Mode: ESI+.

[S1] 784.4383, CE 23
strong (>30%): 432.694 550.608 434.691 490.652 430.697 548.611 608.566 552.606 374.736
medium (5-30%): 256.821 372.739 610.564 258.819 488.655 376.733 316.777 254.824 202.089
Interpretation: No confident formula. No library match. Retention 112 s.

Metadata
Organism: Homo sapiens
Acquired on: Thermo Orbitrap Exploris 240
Time: 48 hours post infection
Material: cultured fibroblast cells
Strain: HFF-hTERT fibroblasts
Treatment: mock infection
Sample metadata: chromatography: Reversed phase; Phenomenex Kinetex C18 (100 x 2.1mm,2.6um); sample source: Primary human fibroblast cells (HFF)
Title: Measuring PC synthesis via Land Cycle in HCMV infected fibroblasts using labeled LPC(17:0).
